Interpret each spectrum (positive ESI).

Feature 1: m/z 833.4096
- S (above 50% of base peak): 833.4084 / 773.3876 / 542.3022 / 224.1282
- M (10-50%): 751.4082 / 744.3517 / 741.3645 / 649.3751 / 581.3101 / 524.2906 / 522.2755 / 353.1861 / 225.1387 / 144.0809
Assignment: [M+Na]+ of C46H58N4O9, probably vinblastine, CCC1(O)CC2CN(CCc3c([nH]c4ccccc34)C(C(=O)OC)(c3cc4c(cc3OC)N(C)C3C(O)(C(=O)OC)C(OC(C)=O)C5(CC)C=CCN6CCC43C65)C2)C1. Likely class: Vinca alkaloids. Confidence 0.70. Eluted at 4.9 min.
Possible structures for C46H58N4O9 [M+Na]+ (probability): vinblastine, CCC1(O)CC2CN(CCc3c([nH]c4ccccc34)C(C(=O)OC)(c3cc4c(cc3OC)N(C)C3C(O)(C(=O)OC)C(OC(C)=O)C5(CC)C=CCN6CCC43C65)C2)C1, p=0.70; Vinrosidine, CCC1CN2CCc3c([nH]c4ccccc34)C(C(=O)OC)(c3cc4c(cc3OC)N(C)C3C(O)(C(=O)OC)C(OC(C)=O)C5(CC)C=CCN6CCC43C65)CC(C2)C1O, p=0.04; CCC1(O)CC2CN(CCc3c([nH]c4ccccc34)C(C(=O)OC)(c3cc4c(cc3OC)N(C)C3C(O)(OC(C)=O)C(OC(C)=O)C5(CC)C=CCN6CCC43C65)C2)C1, p=0.03; CCC1=CCN2CCC34c5cc(C6(C(=O)OC)CC7CN(CCc8c6[nH]c6ccccc86)CC(O)(CC)C7)c(OC)cc5N(C)C3C(O)(C(=O)OC)C(OC(C)=O)C1C24, p=0.03; not listed, p=0.20
Peak formulas, by exact mass: 833.4084 precursor; 773.3876 C44H54N4NaO7+ (loss of C2H4O2); 751.4082 C44H55N4O7+ (loss of C2H3NaO2); 744.3517 C44H51NNaO8+ (loss of C2H7N3O); 522.2755 C33H36N3O3+; 353.1861 C21H25N2O3+; 225.1387 C15H17N2+; 224.1282 C12H18NO3+; 144.0809 C10H10N+

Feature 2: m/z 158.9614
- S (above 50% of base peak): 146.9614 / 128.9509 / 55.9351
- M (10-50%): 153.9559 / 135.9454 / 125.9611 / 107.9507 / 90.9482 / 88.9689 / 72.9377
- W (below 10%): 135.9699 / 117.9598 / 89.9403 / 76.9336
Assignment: Likely inorganic or metal-containing ion. Confidence 0.80. Eluted at 4.9 min.

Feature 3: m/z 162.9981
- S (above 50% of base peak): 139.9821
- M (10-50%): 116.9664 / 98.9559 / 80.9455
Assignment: Likely inorganic or metal-containing ion. Confidence 0.80. Eluted at 5.3 min.

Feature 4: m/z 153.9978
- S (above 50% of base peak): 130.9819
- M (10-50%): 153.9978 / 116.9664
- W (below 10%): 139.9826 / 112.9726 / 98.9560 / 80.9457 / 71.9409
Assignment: Likely inorganic or metal-containing ion. Confidence 0.80. Eluted at 4.9 min.

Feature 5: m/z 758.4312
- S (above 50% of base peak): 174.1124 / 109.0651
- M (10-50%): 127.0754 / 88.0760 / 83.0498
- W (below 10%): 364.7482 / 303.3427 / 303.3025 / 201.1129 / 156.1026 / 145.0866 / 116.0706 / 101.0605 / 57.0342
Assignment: Tentatively Leucomycin A7, CCC(=O)OC1C(C)OC(OC2C(C)OC(OC3C(CC=O)CC(C)C(O)C=CC=CCC(C)OC(=O)CC(O)C3OC)C(O)C2N(C)C)CC1(C)O (C38H63NO14, [M+H]+). Confidence 0.67. Eluted at 5.2 min.
Possible structures for C38H63NO14 [M+H]+ (probability): Leucomycin A7, CCC(=O)OC1C(C)OC(OC2C(C)OC(OC3C(CC=O)CC(C)C(O)C=CC=CCC(C)OC(=O)CC(O)C3OC)C(O)C2N(C)C)CC1(C)O, p=0.67; not listed, p=0.33
Peak formulas, by exact mass: 201.1129 C10H17O4+; 174.1124 C8H16NO3+; 156.1026 C8H14NO2+; 145.0866 C7H13O3+; 127.0754 C7H11O2+; 116.0706 C5H10NO2+; 109.0651 C7H9O+; 101.0605 C5H9O2+; 88.0760 C4H10NO+; 83.0498 C5H7O+; 57.0342 C3H5O+

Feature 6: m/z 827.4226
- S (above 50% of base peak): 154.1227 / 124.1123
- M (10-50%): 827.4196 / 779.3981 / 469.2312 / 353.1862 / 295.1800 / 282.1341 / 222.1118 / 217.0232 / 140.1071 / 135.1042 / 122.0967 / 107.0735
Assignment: Likely formula C46H58N4O10 ([M+H]+, ion C46H59N4O10+). Confidence 0.86. Eluted at 5.3 min.
Possible structures for C46H58N4O10 [M+H]+ (probability): CCC1(O)CC2CN(CCc3c([nH]c4ccccc34)C(C(=O)OC)(c3cc4c(cc3OC)N(C)C3C(O)(C(=O)OC)C(OC(C)=O)C5(CC)C=CC[N+]6([O-])CCC43C56)C2)C1, p=0.10; CCC1(O)CC2CC(C(=O)OC)(c3cc4c(cc3OC)N(C)C3C(O)(C(=O)OC)C(OC(C)=O)C5(CC)C=CCN6CCC43C65)c3[nH]c4ccccc4c3CC[N+]([O-])(C2)C1, p=0.07; CCC1(O)CC2CN(CCc3c([nH]c4ccccc34)C(C(=O)OC)(c3cc4c(cc3OC)N(C)C3C(O)(C(=O)OC)C(OC(=O)CO)C5(CC)C=CCN6CCC43C65)C2)C1, p=0.07; not listed, p=0.76
Peak formulas, by exact mass: 827.4196 precursor; 353.1862 C21H25N2O3+; 295.1800 C19H23N2O+; 282.1341 C14H20NO5+; 154.1227 C9H16NO+; 140.1071 C8H14NO+; 135.1042 C9H13N+•; 124.1123 C8H14N+; 122.0967 C8H12N+; 107.0735 C7H9N+•

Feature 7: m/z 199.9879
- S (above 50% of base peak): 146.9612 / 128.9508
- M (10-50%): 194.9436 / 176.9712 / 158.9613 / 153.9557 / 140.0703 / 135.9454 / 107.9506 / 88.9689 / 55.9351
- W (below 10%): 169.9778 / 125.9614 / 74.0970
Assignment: Likely inorganic or metal-containing ion. Confidence 0.80. Eluted at 5.3 min.

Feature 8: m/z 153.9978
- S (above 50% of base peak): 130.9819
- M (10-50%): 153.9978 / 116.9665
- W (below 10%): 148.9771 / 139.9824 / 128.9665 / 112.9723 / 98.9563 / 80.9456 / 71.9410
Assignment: Likely inorganic or metal-containing ion. Confidence 0.80. Eluted at 5.3 min.

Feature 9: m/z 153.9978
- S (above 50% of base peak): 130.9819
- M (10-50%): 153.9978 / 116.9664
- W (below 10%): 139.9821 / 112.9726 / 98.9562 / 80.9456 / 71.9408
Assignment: Likely inorganic or metal-containing ion. Confidence 0.80. Eluted at 5.2 min.

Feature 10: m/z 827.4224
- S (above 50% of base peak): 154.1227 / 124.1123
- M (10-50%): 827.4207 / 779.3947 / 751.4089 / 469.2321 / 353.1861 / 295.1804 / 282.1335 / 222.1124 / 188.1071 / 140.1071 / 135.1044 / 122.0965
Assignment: Likely formula C46H58N4O10 ([M+H]+, ion C46H59N4O10+). Confidence 0.85. Eluted at 5.4 min.
Possible structures for C46H58N4O10 [M+H]+ (probability): CCC1(O)CC2CN(CCc3c([nH]c4ccccc34)C(C(=O)OC)(c3cc4c(cc3OC)N(C)C3C(O)(C(=O)OC)C(OC(C)=O)C5(CC)C=CC[N+]6([O-])CCC43C56)C2)C1, p=0.10; CCC1(O)CC2CC(C(=O)OC)(c3cc4c(cc3OC)N(C)C3C(O)(C(=O)OC)C(OC(C)=O)C5(CC)C=CCN6CCC43C65)c3[nH]c4ccccc4c3CC[N+]([O-])(C2)C1, p=0.07; CCC1(O)CC2CN(CCc3c([nH]c4ccccc34)C(C(=O)OC)(c3cc4c(cc3OC)N(C)C3C(O)(C(=O)OC)C(OC(=O)CO)C5(CC)C=CCN6CCC43C65)C2)C1, p=0.07; not listed, p=0.76
Peak formulas, by exact mass: 827.4207 precursor; 469.2321 C23H35NO9+•; 353.1861 C21H25N2O3+; 295.1804 C19H23N2O+; 282.1335 C14H20NO5+; 222.1124 C12H16NO3+; 188.1071 C12H14NO+; 154.1227 C9H16NO+; 140.1071 C8H14NO+; 135.1044 C9H13N+•; 124.1123 C8H14N+; 122.0965 C8H12N+

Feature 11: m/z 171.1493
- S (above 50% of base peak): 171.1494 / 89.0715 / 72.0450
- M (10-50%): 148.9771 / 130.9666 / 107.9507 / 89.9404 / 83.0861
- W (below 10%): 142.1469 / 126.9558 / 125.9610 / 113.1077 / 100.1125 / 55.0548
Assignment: Likely formula C9H18N2O ([M+H]+, ion C9H19N2O+). Confidence 0.87. Eluted at 4.8 min.
Possible structures for C9H18N2O [M+H]+ (probability): 3-Cyclohexyl-1,1-dimethylurea, CN(C)C(=O)NC1CCCCC1, p=0.49; not listed, p=0.51
Peak formulas, by exact mass: 171.1494 precursor; 113.1077 C6H13N2+ (loss of C3H6O); 100.1125 C6H14N+ (loss of C3H5NO); 89.0715 C3H9N2O+ (loss of C6H10); 83.0861 C6H11+ (loss of C3H8N2O); 72.0450 C3H6NO+ (loss of C6H13N); 55.0548 C4H7+ (loss of C5H12N2O)

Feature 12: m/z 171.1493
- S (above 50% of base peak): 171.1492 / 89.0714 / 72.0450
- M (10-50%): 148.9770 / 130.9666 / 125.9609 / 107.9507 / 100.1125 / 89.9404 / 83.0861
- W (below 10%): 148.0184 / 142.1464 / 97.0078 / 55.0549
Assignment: Likely formula C9H18N2O ([M+H]+, ion C9H19N2O+). Confidence 0.87. Eluted at 5.1 min.
Possible structures for C9H18N2O [M+H]+ (probability): 3-Cyclohexyl-1,1-dimethylurea, CN(C)C(=O)NC1CCCCC1, p=0.49; not listed, p=0.51
Peak formulas, by exact mass: 171.1492 precursor; 100.1125 C6H14N+ (loss of C3H5NO); 89.0714 C3H9N2O+ (loss of C6H10); 83.0861 C6H11+ (loss of C3H8N2O); 72.0450 C3H6NO+ (loss of C6H13N); 55.0549 C4H7+ (loss of C5H12N2O)

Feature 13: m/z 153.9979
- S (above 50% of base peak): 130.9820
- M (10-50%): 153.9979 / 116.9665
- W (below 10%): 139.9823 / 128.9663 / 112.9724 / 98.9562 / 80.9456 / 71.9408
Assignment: Likely inorganic or metal-containing ion. Confidence 0.80. Eluted at 4.8 min.

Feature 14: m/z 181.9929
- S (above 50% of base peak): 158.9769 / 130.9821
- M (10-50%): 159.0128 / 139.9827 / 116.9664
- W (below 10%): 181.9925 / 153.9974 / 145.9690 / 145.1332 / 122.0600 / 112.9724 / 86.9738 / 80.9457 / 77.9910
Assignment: Likely inorganic or metal-containing ion. Confidence 0.80. Eluted at 4.8 min.

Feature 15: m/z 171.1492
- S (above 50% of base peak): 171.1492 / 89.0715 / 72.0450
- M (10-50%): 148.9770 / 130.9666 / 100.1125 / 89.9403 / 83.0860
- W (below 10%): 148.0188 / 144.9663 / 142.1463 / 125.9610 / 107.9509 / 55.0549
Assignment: Likely formula C9H18N2O ([M+H]+, ion C9H19N2O+). Confidence 0.87. Eluted at 4.9 min.
Possible structures for C9H18N2O [M+H]+ (probability): 3-Cyclohexyl-1,1-dimethylurea, CN(C)C(=O)NC1CCCCC1, p=0.49; not listed, p=0.51
Peak formulas, by exact mass: 171.1492 precursor; 100.1125 C6H14N+ (loss of C3H5NO); 89.0715 C3H9N2O+ (loss of C6H10); 83.0860 C6H11+ (loss of C3H8N2O); 72.0450 C3H6NO+ (loss of C6H13N); 55.0549 C4H7+ (loss of C5H12N2O)

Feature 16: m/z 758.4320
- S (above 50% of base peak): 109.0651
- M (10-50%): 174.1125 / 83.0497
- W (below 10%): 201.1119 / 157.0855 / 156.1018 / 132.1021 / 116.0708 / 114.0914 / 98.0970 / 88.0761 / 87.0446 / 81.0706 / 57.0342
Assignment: Tentatively Leucomycin A7, CCC(=O)OC1C(C)OC(OC2C(C)OC(OC3C(CC=O)CC(C)C(O)C=CC=CCC(C)OC(=O)CC(O)C3OC)C(O)C2N(C)C)CC1(C)O (C38H63NO14, [M+H]+). Confidence 0.69. Eluted at 5.3 min.
Possible structures for C38H63NO14 [M+H]+ (probability): Leucomycin A7, CCC(=O)OC1C(C)OC(OC2C(C)OC(OC3C(CC=O)CC(C)C(O)C=CC=CCC(C)OC(=O)CC(O)C3OC)C(O)C2N(C)C)CC1(C)O, p=0.69; not listed, p=0.31
Peak formulas, by exact mass: 201.1119 C10H17O4+; 174.1125 C8H16NO3+; 156.1018 C8H14NO2+; 116.0708 C5H10NO2+; 109.0651 C7H9O+; 88.0761 C4H10NO+; 83.0497 C5H7O+

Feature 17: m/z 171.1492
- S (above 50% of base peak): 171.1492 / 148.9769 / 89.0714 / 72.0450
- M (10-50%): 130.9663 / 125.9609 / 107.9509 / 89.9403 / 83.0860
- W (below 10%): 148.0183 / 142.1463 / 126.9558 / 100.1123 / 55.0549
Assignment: Likely formula C9H18N2O ([M+H]+, ion C9H19N2O+). Confidence 0.87. Eluted at 5.2 min.
Possible structures for C9H18N2O [M+H]+ (probability): 3-Cyclohexyl-1,1-dimethylurea, CN(C)C(=O)NC1CCCCC1, p=0.49; not listed, p=0.51
Peak formulas, by exact mass: 171.1492 precursor; 100.1123 C6H14N+ (loss of C3H5NO); 89.0714 C3H9N2O+ (loss of C6H10); 83.0860 C6H11+ (loss of C3H8N2O); 72.0450 C3H6NO+ (loss of C6H13N); 55.0549 C4H7+ (loss of C5H12N2O)

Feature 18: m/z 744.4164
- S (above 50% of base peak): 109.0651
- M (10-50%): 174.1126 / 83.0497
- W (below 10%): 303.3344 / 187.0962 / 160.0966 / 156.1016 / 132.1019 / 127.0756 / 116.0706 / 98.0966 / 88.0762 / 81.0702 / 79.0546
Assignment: Tentatively Leucomycin A9, COC1C(O)CC(=O)OC(C)CC=CC=CC(O)C(C)CC(CC=O)C1OC1OC(C)C(OC2CC(C)(O)C(OC(C)=O)C(C)O2)C(N(C)C)C1O (C37H61NO14, [M+H]+). Likely class: Organooxygen compounds. Confidence 0.69. Eluted at 5.1 min.
Possible structures for C37H61NO14 [M+H]+ (probability): Leucomycin A9, COC1C(O)CC(=O)OC(C)CC=CC=CC(O)C(C)CC(CC=O)C1OC1OC(C)C(OC2CC(C)(O)C(OC(C)=O)C(C)O2)C(N(C)C)C1O, p=0.69; COC1C(OC(C)=O)CC(=O)OC(C)CC=CC=CC(O)C(C)CC(CC=O)C1OC1OC(C)C(OC2CC(C)(O)C(O)C(C)O2)C(N(C)C)C1O, p=0.04; not listed, p=0.27
Peak formulas, by exact mass: 187.0962 C9H15O4+; 174.1126 C8H16NO3+; 156.1016 C8H14NO2+; 109.0651 C7H9O+; 88.0762 C4H10NO+; 83.0497 C5H7O+

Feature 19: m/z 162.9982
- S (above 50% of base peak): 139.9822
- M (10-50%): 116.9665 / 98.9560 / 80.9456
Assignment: Likely inorganic or metal-containing ion. Confidence 0.80. Eluted at 4.8 min.

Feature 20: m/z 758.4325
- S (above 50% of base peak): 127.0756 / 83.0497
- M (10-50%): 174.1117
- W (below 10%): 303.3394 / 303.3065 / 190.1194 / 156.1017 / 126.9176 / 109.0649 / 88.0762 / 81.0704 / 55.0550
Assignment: [M+H]+ of C38H63NO14; a weak lead is CCC(=O)OC1C=CC=CCC(C)OC(=O)CC(O)C(OC)C(OC2OC(C)C(OC3CC(C)(O)C(O)C(C)O3)C(N(C)C)C2O)C(CC=O)CC1C or something close to it. Confidence 0.52. Eluted at 4.9 min.
Possible structures for C38H63NO14 [M+H]+ (probability): Leucomycin A7, CCC(=O)OC1C(C)OC(OC2C(C)OC(OC3C(CC=O)CC(C)C(O)C=CC=CCC(C)OC(=O)CC(O)C3OC)C(O)C2N(C)C)CC1(C)O, p=0.16; CCC(=O)OC1C=CC=CCC(C)OC(=O)CC(O)C(OC)C(OC2OC(C)C(OC3CC(C)(O)C(O)C(C)O3)C(N(C)C)C2O)C(CC=O)CC1C, p=0.03; not listed, p=0.81
Peak formulas, by exact mass: 174.1117 C8H16NO3+; 156.1017 C8H14NO2+; 127.0756 C7H11O2+; 109.0649 C7H9O+; 83.0497 C5H7O+; 81.0704 C6H9+

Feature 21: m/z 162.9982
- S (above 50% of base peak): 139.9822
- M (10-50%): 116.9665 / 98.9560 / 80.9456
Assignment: Likely inorganic or metal-containing ion. Confidence 0.80. Eluted at 5.1 min.

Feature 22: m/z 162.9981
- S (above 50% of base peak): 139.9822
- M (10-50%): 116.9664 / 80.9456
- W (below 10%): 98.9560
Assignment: Likely inorganic or metal-containing ion. Confidence 0.80. Eluted at 5.2 min.

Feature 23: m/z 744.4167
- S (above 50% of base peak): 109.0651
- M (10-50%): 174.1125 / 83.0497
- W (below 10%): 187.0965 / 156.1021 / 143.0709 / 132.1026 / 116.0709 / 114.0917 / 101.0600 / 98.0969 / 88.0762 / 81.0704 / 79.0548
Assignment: Tentatively Leucomycin A9, COC1C(O)CC(=O)OC(C)CC=CC=CC(O)C(C)CC(CC=O)C1OC1OC(C)C(OC2CC(C)(O)C(OC(C)=O)C(C)O2)C(N(C)C)C1O (C37H61NO14, [M+H]+). Likely class: Organooxygen compounds. Confidence 0.69. Eluted at 4.9 min.
Possible structures for C37H61NO14 [M+H]+ (probability): Leucomycin A9, COC1C(O)CC(=O)OC(C)CC=CC=CC(O)C(C)CC(CC=O)C1OC1OC(C)C(OC2CC(C)(O)C(OC(C)=O)C(C)O2)C(N(C)C)C1O, p=0.69; COC1C(OC(C)=O)CC(=O)OC(C)CC=CC=CC(O)C(C)CC(CC=O)C1OC1OC(C)C(OC2CC(C)(O)C(O)C(C)O2)C(N(C)C)C1O, p=0.04; not listed, p=0.27
Peak formulas, by exact mass: 187.0965 C9H15O4+; 174.1125 C8H16NO3+; 156.1021 C8H14NO2+; 116.0709 C5H10NO2+; 109.0651 C7H9O+; 98.0969 C6H12N+; 88.0762 C4H10NO+; 83.0497 C5H7O+

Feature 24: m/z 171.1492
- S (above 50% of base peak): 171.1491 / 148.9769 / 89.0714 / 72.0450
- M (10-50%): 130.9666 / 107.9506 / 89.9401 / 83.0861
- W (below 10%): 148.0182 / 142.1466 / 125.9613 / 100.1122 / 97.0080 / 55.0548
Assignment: [M+H]+ of C9H18N2O; a weak lead is 3-Cyclohexyl-1,1-dimethylurea, CN(C)C(=O)NC1CCCCC1 or something close to it. Confidence 0.56. Eluted at 5.3 min.
Possible structures for C9H18N2O [M+H]+ (probability): 3-Cyclohexyl-1,1-dimethylurea, CN(C)C(=O)NC1CCCCC1, p=0.48; not listed, p=0.52
Peak formulas, by exact mass: 171.1491 precursor; 100.1122 C6H14N+ (loss of C3H5NO); 89.0714 C3H9N2O+ (loss of C6H10); 83.0861 C6H11+ (loss of C3H8N2O); 72.0450 C3H6NO+ (loss of C6H13N); 55.0548 C4H7+ (loss of C5H12N2O)

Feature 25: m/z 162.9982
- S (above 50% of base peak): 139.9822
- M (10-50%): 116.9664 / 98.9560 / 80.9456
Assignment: Likely inorganic or metal-containing ion. Confidence 0.80. Eluted at 4.9 min.

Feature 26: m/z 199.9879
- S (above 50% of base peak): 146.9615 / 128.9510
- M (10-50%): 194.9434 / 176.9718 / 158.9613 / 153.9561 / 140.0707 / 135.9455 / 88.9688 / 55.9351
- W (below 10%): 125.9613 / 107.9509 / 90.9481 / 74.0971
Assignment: Likely inorganic or metal-containing ion. Confidence 0.80. Eluted at 5.2 min.

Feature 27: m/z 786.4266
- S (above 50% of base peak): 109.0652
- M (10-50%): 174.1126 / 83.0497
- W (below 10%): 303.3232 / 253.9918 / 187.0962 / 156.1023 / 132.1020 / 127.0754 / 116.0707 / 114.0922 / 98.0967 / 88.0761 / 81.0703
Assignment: Likely formula C39H63NO15 ([M+H]+, ion C39H64NO15+). Likely class: Carboxylic acids and derivatives. Confidence 0.99. Eluted at 5.2 min.
Possible structures for C39H63NO15 [M+H]+ (probability): Leucomycin A8, COC1C(OC(C)=O)CC(=O)OC(C)CC=CC=CC(O)C(C)CC(CC=O)C1OC1OC(C)C(OC2CC(C)(O)C(OC(C)=O)C(C)O2)C(N(C)C)C1O, p=0.30; COC1C(O)CC(=O)OC(C)CC=CC=CC(OC(C)=O)C(C)CC(CC=O)C1OC1OC(C)C(OC2CC(C)(O)C(OC(C)=O)C(C)O2)C(N(C)C)C1O, p=0.06; not listed, p=0.64
Peak formulas, by exact mass: 187.0962 C9H15O4+; 174.1126 C8H16NO3+; 156.1023 C8H14NO2+; 109.0652 C7H9O+; 98.0967 C6H12N+; 88.0761 C4H10NO+; 83.0497 C5H7O+

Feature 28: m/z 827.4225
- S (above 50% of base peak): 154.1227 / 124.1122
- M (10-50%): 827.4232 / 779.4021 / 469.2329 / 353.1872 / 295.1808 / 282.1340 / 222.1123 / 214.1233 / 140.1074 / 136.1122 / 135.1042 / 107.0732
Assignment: Likely formula C46H58N4O10 ([M+H]+, ion C46H59N4O10+). Confidence 0.86. Eluted at 5.1 min.
Possible structures for C46H58N4O10 [M+H]+ (probability): CCC1(O)CC2CN(CCc3c([nH]c4ccccc34)C(C(=O)OC)(c3cc4c(cc3OC)N(C)C3C(O)(C(=O)OC)C(OC(C)=O)C5(CC)C=CC[N+]6([O-])CCC43C56)C2)C1, p=0.10; CCC1(O)CC2CC(C(=O)OC)(c3cc4c(cc3OC)N(C)C3C(O)(C(=O)OC)C(OC(C)=O)C5(CC)C=CCN6CCC43C65)c3[nH]c4ccccc4c3CC[N+]([O-])(C2)C1, p=0.07; CCC1(O)CC2CN(CCc3c([nH]c4ccccc34)C(C(=O)OC)(c3cc4c(cc3OC)N(C)C3C(O)(C(=O)OC)C(OC(=O)CO)C5(CC)C=CCN6CCC43C65)C2)C1, p=0.07; not listed, p=0.76
Peak formulas, by exact mass: 827.4232 precursor; 779.4021 C45H55N4O8+ (loss of CH4O2); 469.2329 C26H33N2O6+; 353.1872 C21H25N2O3+; 295.1808 C19H23N2O+; 282.1340 C14H20NO5+; 222.1123 C12H16NO3+; 214.1233 C14H16NO+; 154.1227 C9H16NO+; 140.1074 C8H14NO+; 136.1122 C9H14N+; 135.1042 C9H13N+•; 124.1122 C8H14N+; 107.0732 C7H9N+•

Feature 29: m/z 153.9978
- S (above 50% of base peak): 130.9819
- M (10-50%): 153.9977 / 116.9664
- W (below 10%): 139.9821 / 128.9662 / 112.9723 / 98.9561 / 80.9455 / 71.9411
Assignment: Likely inorganic or metal-containing ion. Confidence 0.80. Eluted at 5.0 min.

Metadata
MS platform: Q Exactive HF
Preparation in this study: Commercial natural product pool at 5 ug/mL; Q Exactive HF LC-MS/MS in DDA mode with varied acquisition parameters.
Method: DDA, AGC target 1E5
Dose: 5 ug/mL
Material: commercial natural products pool
Title: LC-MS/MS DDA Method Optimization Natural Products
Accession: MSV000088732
